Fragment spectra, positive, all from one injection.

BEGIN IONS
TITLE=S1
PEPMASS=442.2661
70.0663 30
84.0435 4
86.0975 15 C5H12N+
116.0708 11 C5H10NO2+
130.0497 15 C5H8NO3+
133.0609 7 C4H9N2O3+
147.0764 43 C5H11N2O3+
148.0801 5
169.1340 47 C9H17N2O+
170.1373 6
173.1291 21 C8H17N2O2+
181.1003 3
185.1648 17 C10H21N2O+
197.1283 25 C10H17N2O2+
198.1309 4
201.1246 4 C9H17N2O3+
213.0874 18 C9H13N2O4+
227.1028 36 C10H15N2O4+
229.1181 5 C10H17N2O4+
230.1141 100 C9H16N3O4+
231.1150 12
244.1300 95 C10H18N3O4+
245.1314 9
326.1736 12
END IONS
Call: Likely formula C20H35N5O6 ([M+H]+, ion C20H36N5O6+). RT 85 s.
Candidates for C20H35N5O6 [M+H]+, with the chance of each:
CCC(C)C(N)C(=O)NC(C(=O)N1CCCC1C(=O)NC(CC(N)=O)C(=O)O)C(C)C (in silico) 0.08
CC(C)CC(N)C(=O)NC(C(=O)N1CCCC1C(=O)NC(CC(N)=O)C(=O)O)C(C)C (in silico) 0.04
other 0.88

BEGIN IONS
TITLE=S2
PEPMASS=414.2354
70.0663 24
86.0982 7
116.0731 5
127.0885 6
130.0504 13 C5H8NO3+
143.1199 21
147.0772 50 C5H11N2O3+
155.0828 7 C7H11N2O2+
183.1494 8 C10H19N2O+
213.1251 5
214.1286 7
227.1015 15 C8H13N5O3+•
244.1301 100 C10H18N3O4+
245.1333 13
END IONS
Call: Likely formula C18H31N5O6 ([M+H]+, ion C18H32N5O6+). This scan alone may not settle the call. RT 115 s.

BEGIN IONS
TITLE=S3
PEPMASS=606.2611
70.0674 14
128.0712 22 C6H10NO2+
138.0560 29 C7H8NO2+
140.0713 12 C7H10NO2+
168.0655 16 C8H10NO3+
169.1352 14
170.0823 32 C8H12NO3+
171.0836 13
185.0925 11 C8H13N2O3+
188.0915 14 C8H14NO4+
197.1289 25 C10H17N2O2+
203.1027 74 C8H15N2O4+
215.1382 69
217.0830 31 C8H13N2O5+
231.0978 43 C9H15N2O5+
233.1283 14 C13H17N2O2+
243.1369 24 C14H17N3O+•
244.1295 100 C10H18N3O4+
244.1611 15
245.0763 36
245.1320 14
277.0856 12 C18H13O3+
328.1159 12
346.1222 40 C8H20N5O10+
407.1949 18
488.2874 12 C22H40N4O8+•
603.3094 13
604.3141 14
END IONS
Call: Likely formula C24H39N5O13 ([M+H]+, ion C24H40N5O13+). RT 147 s.

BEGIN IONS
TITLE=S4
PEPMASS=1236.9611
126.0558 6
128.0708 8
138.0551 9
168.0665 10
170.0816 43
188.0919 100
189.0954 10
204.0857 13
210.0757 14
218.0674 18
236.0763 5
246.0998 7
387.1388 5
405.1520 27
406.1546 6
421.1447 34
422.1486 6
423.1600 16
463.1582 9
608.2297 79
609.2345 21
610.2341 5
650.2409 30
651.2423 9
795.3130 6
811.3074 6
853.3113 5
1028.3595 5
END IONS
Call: Small ions: 170.0816 C8H12NO3+, 168.0665 C8H10NO3+, 128.0708 C6H10NO2+, 126.0558 C6H8NO2+. RT 150 s.

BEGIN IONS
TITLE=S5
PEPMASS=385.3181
70.0668 5
95.0862 9 C7H11+
112.0879 11 C5H10N3+
114.1059 6
115.0872 8 C5H11N2O+
116.0706 40 C5H10NO2+
130.0971 15 C5H12N3O+
158.0931 64 C6H12N3O2+
159.0948 6
175.1181 65
282.2723 7
325.2859 10 C19H37N2O2+ (loss of CH4N2O)
326.2684 38
327.2731 8
368.2895 17
385.3170 100 C20H41N4O3+ precursor
END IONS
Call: Likely formula C20H40N4O3 ([M+H]+, ion C20H41N4O3+). Class: Carboxylic acids and derivatives. RT 267 s.
Candidates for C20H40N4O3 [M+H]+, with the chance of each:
C14:0 N-Acyl Arginine, CCCCCCCCCCCCCC(=O)NC(CCCN=C(N)N)C(=O)O 0.21
other 0.79

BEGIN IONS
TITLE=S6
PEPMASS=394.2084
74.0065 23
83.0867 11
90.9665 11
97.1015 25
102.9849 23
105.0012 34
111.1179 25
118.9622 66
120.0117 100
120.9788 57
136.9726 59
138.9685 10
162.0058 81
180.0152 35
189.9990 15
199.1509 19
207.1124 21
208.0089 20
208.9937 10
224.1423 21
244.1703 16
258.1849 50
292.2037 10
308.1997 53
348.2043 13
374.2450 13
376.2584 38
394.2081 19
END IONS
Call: Precursor loses CH2O2 to 348.2043. Small ions: 111.1179 C8H15+, 97.1015 C7H13+. RT 293 s.

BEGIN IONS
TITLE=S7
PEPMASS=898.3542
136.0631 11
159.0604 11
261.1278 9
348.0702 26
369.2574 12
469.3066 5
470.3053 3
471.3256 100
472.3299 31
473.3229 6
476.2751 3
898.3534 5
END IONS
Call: Likely formula C35H61N7O14P2S ([M+H]+, ion C35H62N7O14P2S+). RT 302 s.
Candidates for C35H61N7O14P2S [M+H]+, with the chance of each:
CCCCCCCCCCCCCC(=O)SCCNC(=O)CCNC(=O)C(O)C(C)(C)COP(=O)(O)OP(=O)(O)OCC1OC(n2cnc3c(N)ncnc32)C(O)C1O 0.39
other 0.61

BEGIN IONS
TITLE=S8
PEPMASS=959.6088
216.0626 4 C5H15NO6P+
308.2958 6 C20H38NO+
339.2900 100 C21H39O3+
340.2940 20
341.2938 3
419.2542 7
462.2983 24 C23H45NO6P+
463.3010 6
480.3078 99
481.3127 29
482.3152 6
533.3100 3
END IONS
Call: Tentative composition C46H93N2O14P2+. Class: Glycerophospholipids. RT 308 s.

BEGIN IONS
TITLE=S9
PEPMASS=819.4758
321.1445 12 C12H27NaO6P+
421.2327 100 C18H39NaO7P+
422.2360 21
423.2373 4
END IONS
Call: Tentative composition C36H78NaO14P2+. RT 318 s.

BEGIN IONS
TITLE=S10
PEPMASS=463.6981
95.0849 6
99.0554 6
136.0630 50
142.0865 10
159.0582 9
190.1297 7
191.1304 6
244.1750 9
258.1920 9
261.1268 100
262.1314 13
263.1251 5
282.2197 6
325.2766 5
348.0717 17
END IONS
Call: Small ions: 142.0865 C7H12NO2+, 99.0554 C4H7N2O+. RT 341 s.

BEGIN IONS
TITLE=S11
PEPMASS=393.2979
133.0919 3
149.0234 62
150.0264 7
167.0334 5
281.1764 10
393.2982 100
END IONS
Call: Tentative composition C22H42NaO4+. The call may need more than this one scan. RT 411 s.

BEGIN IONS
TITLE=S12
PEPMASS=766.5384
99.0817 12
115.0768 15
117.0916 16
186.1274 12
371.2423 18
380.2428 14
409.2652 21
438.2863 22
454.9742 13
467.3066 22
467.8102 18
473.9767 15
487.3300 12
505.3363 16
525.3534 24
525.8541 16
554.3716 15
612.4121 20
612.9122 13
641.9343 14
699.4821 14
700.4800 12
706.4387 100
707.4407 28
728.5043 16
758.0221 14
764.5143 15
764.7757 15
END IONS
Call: Tentative composition C43H77NO8P+. Some main peaks are unassigned, so the spectrum may be mixed. RT 471 s.

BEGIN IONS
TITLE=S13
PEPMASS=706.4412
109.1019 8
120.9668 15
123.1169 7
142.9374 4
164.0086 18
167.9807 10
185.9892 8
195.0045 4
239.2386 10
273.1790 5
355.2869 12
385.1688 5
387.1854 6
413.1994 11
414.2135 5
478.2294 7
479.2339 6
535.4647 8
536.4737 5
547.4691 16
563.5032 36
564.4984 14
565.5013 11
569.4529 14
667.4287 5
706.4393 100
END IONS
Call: Small ions: 123.1169 C9H15+, 109.1019 C8H13+. RT 481 s.

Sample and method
Source: Escherichia coli
Acquired on: impact HD
Preparation in this study: Dried culture extracted with methanol-water (4:1); UltiMate 3000 UPLC, Kinetex C18 1.7 um 50x2.1 mm column, Bruker maXis Impact Q-TOF, ESI positive mode.
Extract: methanol-water (4:1)
Study: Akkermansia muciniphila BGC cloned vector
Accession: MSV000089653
